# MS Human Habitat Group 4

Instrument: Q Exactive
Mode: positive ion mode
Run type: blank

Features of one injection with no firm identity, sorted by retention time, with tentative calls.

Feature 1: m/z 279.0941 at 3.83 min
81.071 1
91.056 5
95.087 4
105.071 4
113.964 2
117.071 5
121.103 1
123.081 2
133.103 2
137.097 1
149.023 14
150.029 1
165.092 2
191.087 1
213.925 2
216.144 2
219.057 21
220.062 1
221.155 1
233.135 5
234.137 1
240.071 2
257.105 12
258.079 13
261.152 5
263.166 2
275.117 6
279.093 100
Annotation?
Low-mass fragments fit 123.081 C8H11O+, 81.071 C6H9+.

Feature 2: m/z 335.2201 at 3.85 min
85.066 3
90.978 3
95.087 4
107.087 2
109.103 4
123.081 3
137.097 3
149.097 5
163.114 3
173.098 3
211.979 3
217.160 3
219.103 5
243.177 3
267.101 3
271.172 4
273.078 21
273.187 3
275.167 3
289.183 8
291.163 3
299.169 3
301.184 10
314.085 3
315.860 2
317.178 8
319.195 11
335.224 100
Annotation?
Low-mass fragments fit 137.097 C9H13O+, 123.081 C8H11O+.

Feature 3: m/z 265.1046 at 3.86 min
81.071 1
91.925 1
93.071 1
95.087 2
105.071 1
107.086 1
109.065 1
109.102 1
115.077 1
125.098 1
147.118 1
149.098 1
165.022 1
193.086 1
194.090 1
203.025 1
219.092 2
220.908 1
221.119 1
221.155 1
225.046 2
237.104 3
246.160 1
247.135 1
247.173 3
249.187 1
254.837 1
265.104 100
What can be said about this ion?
Low-mass fragments fit 109.102 C8H13+, 109.065 C7H9O+, 107.086 C8H11+, 95.087 C7H11+.

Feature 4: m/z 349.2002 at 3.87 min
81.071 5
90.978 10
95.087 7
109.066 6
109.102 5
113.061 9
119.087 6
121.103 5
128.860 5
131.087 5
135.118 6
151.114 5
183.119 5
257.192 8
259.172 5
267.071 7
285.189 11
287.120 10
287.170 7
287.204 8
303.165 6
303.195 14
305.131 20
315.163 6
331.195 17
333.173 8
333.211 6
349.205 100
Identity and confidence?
Neutral losses: CH2O2 to 303.195. Low-mass fragments fit 135.118 C10H15+, 109.066 C7H9O+, 95.087 C7H11+.

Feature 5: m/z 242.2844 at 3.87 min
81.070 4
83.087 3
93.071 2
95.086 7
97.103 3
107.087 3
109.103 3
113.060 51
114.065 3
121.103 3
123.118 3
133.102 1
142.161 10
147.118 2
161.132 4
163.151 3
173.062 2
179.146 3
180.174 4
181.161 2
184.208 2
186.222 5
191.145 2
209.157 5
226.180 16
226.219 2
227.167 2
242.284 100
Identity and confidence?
Tentative composition C16H36N+.

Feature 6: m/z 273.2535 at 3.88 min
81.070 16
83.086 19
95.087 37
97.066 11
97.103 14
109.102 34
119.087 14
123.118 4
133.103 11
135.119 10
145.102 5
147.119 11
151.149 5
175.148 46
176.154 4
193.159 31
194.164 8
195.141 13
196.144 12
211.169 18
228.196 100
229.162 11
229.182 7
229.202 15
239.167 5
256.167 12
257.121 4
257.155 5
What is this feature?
Neutral losses: C2H7N to 228.196. Composition C15H33N2O2+; not identified further. A better scan would help confirm this.

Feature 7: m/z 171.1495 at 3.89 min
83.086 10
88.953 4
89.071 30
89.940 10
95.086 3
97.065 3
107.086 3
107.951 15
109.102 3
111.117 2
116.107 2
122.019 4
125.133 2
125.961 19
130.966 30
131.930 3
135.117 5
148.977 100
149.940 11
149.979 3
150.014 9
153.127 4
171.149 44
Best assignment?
Tentative composition C9H19N2O+. The call may need more than this one scan. Much of the strong signal is not assigned to this ion.

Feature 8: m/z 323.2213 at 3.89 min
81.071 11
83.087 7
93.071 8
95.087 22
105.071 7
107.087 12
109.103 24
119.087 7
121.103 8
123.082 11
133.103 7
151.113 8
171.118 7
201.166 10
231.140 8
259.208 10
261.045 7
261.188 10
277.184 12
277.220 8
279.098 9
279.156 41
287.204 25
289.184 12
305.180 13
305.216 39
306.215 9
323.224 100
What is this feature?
Low-mass fragments fit 151.113 C10H15O+, 119.087 C9H11+, 93.071 C7H9+, 83.087 C6H11+, 81.071 C6H9+.

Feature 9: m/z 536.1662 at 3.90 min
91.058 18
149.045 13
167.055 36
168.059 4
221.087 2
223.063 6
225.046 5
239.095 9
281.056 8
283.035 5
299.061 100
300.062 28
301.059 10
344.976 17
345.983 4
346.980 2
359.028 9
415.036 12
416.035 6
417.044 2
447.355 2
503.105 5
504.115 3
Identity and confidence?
Likely siloxane background ion. Confidence 0.95.

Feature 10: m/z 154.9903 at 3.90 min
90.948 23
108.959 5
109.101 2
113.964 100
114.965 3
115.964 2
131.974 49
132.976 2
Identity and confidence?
Likely inorganic or metal-containing ion. Confidence 0.80.

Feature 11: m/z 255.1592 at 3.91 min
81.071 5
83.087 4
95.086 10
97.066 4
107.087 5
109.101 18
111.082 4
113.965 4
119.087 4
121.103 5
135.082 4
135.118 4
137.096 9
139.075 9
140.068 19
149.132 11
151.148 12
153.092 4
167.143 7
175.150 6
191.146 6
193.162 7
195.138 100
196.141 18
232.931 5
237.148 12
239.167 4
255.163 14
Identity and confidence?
Neutral losses: C2H4O2 to 195.138, C6H10O4 to 109.101. Tentative composition C14H23O4+. Confidence 0.71.

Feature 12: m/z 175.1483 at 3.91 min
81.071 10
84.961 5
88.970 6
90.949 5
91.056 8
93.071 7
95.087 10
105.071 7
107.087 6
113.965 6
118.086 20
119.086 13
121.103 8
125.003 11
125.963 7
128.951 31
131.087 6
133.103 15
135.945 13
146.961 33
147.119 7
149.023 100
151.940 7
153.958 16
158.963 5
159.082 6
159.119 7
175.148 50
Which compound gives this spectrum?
Neutral losses: C3H6 to 133.103, C4H8 to 119.086. Composition C13H19+; not identified further. May be an in-source fragment. Much of the strong signal is not assigned to this ion.

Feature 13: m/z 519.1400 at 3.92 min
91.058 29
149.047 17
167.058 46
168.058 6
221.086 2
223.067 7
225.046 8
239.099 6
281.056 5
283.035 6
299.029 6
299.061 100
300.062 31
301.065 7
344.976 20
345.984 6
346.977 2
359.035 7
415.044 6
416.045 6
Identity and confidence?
Likely siloxane background ion. Confidence 0.95.

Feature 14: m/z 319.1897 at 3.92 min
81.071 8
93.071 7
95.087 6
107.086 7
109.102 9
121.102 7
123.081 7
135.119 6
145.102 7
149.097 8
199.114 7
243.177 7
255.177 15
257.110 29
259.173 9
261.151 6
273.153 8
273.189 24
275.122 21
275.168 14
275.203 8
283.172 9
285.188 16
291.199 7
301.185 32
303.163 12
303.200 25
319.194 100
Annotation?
Low-mass fragments fit 149.097 C10H13O+, 123.081 C8H11O+, 121.102 C9H13+, 109.102 C8H13+, 107.086 C8H11+.

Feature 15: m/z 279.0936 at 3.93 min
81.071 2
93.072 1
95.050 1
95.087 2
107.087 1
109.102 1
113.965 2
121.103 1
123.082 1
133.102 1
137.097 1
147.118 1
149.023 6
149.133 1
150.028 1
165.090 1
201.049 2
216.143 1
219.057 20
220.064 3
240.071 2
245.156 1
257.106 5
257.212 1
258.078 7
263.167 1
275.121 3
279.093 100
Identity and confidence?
Tentative composition C18H16OP+. A better scan would help confirm this.

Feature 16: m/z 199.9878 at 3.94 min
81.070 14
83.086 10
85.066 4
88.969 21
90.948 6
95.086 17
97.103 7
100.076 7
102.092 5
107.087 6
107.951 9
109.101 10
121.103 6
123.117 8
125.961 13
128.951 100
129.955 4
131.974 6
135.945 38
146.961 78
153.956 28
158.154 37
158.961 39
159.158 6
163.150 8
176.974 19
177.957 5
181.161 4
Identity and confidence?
Likely inorganic or metal-containing ion. Confidence 0.80.

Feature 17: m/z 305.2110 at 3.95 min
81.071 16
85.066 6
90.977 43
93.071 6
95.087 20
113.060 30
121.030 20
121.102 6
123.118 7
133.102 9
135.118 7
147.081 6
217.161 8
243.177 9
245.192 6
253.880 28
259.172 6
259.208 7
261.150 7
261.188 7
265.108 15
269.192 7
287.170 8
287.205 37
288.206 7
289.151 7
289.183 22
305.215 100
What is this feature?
Neutral losses: 2 H2O to 269.192. Low-mass fragments fit 133.102 C10H13+, 113.060 C6H9O2+.

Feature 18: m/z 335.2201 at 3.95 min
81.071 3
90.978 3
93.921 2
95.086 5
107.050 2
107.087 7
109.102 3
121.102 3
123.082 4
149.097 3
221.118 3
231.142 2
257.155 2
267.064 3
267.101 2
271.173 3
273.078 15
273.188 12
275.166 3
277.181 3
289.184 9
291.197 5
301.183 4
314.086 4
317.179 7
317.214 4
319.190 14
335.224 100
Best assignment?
Low-mass fragments fit 121.102 C9H13+, 107.087 C8H11+, 107.050 C7H7O+, 95.086 C7H11+, 81.071 C6H9+.

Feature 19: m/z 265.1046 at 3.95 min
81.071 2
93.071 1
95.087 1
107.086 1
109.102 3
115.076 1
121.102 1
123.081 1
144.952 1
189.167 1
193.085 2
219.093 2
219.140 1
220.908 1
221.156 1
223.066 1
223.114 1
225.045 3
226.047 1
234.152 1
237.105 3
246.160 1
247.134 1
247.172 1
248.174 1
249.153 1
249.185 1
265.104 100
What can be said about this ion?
Low-mass fragments fit 123.081 C8H11O+, 121.102 C9H13+, 115.076 C6H11O2+, 107.086 C8H11+, 81.071 C6H9+.
